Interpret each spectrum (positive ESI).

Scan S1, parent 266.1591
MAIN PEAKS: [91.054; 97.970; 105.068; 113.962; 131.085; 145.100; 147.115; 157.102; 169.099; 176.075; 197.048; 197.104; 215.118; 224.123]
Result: No formula scored well. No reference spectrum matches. Retention 5.7 min.

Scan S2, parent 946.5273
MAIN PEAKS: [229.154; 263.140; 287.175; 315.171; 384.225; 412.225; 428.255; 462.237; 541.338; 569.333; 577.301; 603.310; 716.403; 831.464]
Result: No formula scored well. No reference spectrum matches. Retention 5.8 min.

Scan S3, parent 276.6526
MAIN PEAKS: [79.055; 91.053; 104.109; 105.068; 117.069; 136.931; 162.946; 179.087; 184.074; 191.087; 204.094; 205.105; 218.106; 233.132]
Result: No formula scored well. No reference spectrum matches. Retention 6.5 min.

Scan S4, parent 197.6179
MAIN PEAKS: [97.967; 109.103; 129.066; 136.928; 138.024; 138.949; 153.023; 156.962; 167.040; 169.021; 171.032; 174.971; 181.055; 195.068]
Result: No formula scored well. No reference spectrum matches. Retention 6.6 min.

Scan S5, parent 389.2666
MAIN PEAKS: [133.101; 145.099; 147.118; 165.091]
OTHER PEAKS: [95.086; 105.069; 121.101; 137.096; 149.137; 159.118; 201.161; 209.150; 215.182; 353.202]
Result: Small ions: 147.118 C11H15+, 133.101 C10H13+, 121.101 C9H13+, 95.086 C7H11+. No formula scored well. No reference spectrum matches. Retention 7.1 min.

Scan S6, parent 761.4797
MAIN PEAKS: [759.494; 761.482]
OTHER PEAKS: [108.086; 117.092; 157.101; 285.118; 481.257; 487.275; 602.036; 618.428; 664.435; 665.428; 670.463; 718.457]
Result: Small ions: 157.101 C12H13+, 117.092 C6H13O2+. No formula scored well. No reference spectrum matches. Retention 7.8 min.

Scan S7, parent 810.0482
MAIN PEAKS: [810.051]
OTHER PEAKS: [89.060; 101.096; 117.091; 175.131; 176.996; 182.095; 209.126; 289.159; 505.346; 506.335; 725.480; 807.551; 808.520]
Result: Small ions: 89.060 C4H9O2+. No formula scored well. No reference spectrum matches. Retention 8.7 min.

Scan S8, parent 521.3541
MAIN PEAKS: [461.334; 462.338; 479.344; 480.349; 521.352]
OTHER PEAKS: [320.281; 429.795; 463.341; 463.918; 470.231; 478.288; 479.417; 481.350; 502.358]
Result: Precursor loses C2H2O to 479.344, C2H4O2 to 461.334. No formula scored well. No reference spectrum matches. Retention 9.0 min.

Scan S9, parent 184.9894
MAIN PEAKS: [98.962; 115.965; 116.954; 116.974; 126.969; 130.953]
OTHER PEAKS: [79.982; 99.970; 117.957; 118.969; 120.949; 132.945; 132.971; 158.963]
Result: Reads as inorganic or metal-containing ion. Confidence 0.80. Retention 12.9 min.

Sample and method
Sample origin: Mus musculus
Mass spectrometer: maXis
Run details: treatment stage: Treatment; time: day of treatment: d1; method: C18 reverse phase, positive ESI LC-MS/MS; treatment: GOS in drinking water; material: feces
